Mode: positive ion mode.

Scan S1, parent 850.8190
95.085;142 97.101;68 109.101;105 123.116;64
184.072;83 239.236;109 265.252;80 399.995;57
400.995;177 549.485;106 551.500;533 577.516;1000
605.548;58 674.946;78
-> Best ion formula, uncertain: C54H108NO5+. This scan alone may not settle the call. Much of the strong signal is not assigned to this ion. RT 72.7 min.

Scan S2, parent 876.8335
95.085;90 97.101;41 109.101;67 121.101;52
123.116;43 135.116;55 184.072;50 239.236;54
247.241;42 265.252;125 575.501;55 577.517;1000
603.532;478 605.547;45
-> Fragments with one fitting formula: 135.116 C10H15+, 121.101 C9H13+, 109.101 C8H13+, 95.085 C7H11+. RT 72.8 min.

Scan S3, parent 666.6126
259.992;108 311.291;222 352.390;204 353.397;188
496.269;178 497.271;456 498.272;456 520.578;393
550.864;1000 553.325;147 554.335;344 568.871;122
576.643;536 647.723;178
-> Composition C45H80NO2+; not identified further. This scan alone may not settle the call. RT 72.8 min.

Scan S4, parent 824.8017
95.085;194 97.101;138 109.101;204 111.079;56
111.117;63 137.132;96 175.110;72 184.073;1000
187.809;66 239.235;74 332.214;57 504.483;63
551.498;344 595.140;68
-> Fragments with one fitting formula: 137.132 C10H17+, 109.101 C8H13+, 97.101 C7H13+, 95.085 C7H11+. RT 72.8 min.

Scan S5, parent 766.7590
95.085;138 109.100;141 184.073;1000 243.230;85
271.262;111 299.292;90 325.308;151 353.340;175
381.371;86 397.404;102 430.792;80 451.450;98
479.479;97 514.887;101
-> Fragments with one fitting formula: 109.100 C8H13+, 95.085 C7H11+. RT 72.9 min.

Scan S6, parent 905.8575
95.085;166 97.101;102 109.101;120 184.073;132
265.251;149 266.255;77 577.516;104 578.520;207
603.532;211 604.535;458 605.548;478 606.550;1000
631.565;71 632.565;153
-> Best ion formula, uncertain: C57H113N2O5+. This scan alone may not settle the call. RT 73.1 min.

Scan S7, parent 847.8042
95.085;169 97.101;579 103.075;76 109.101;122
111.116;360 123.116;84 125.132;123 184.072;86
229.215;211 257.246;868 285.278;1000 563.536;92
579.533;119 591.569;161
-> Best ion formula, uncertain: C55H107O5+. RT 73.1 min.
Peak assignments: 95.085 C7H11+; 97.101 C7H13+; 103.075 C5H11O2+; 109.101 C8H13+; 111.116 C8H15+; 123.116 C9H15+; 125.132 C9H17+; 229.215 C14H29O2+; 257.246 C16H33O2+; 285.278 C18H37O2+; 563.536 C37H71O3+; 579.533 C37H71O4+; 591.569 C39H75O3+

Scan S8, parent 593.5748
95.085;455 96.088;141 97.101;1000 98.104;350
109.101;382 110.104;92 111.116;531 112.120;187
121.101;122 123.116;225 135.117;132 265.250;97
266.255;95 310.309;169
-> Fragments with one fitting formula: 135.117 C10H15+, 123.116 C9H15+, 121.101 C9H13+, 111.116 C8H15+, 109.101 C8H13+, 97.101 C7H13+, 95.085 C7H11+. RT 73.1 min.

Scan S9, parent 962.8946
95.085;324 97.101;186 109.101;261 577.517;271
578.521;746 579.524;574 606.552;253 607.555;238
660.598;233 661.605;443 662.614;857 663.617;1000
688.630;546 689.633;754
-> Best ion formula, uncertain: C61H118NO6+. What was isolated is the M+2 isotope of that ion. RT 73.1 min.

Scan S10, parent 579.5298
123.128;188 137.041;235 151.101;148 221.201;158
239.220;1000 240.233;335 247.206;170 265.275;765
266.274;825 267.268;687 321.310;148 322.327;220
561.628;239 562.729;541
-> Composition C37H71O4+; not identified further. This scan alone may not settle the call. RT 73.2 min.

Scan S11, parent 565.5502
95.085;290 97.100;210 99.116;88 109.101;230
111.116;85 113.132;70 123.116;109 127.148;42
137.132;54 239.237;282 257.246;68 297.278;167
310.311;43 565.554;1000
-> Candidate ion formulas, none certain: C37H73O3+ (score 0.75, explains 75%). If right, neutral C37H72O3, [M+H]+. Under C37H73O3+: main product ions: 297.278 C19H37O2+, 257.246 C16H33O2+, 239.237 C16H31O+, 137.132 C10H17+, 127.148 C9H19+, 123.116 C9H15+, 113.132 C8H17+, 111.116 C8H15+, 109.101 C8H13+, 99.116 C7H15+, 97.100 C7H13+, 95.085 C7H11+. RT 73.2 min.

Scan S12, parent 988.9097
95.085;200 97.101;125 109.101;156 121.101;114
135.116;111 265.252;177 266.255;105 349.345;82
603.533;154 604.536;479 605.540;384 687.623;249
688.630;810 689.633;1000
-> Best ion formula, uncertain: C63H120NO6+. What was isolated is the M+2 isotope of that ion. RT 73.2 min.

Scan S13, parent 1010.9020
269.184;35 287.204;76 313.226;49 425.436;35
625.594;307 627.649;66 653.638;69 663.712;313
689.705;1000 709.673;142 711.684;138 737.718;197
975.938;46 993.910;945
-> Best ion formula, uncertain: C65H120NO6+. RT 73.2 min.

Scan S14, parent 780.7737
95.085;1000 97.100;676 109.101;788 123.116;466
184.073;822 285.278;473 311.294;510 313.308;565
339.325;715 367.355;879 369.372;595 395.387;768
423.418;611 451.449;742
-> Fragments with one fitting formula: 123.116 C9H15+, 109.101 C8H13+, 97.100 C7H13+, 95.085 C7H11+. RT 73.2 min.

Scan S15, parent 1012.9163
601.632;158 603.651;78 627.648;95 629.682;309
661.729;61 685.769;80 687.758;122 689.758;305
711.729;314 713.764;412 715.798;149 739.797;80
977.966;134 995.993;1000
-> Best ion formula, uncertain: C65H122NO6+. This scan alone may not settle the call. RT 73.4 min.

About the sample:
Organism: Homo sapiens
Instrument: LTQ Orbitrap Velos
Preparation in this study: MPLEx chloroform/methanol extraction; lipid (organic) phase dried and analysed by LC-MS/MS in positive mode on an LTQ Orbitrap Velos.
Method: lipidomics, positive mode
Material: Calu-3 2B4 cells
Time: 7 hours
Treatment: MERS-CoV delta4b mutant infection
Dataset: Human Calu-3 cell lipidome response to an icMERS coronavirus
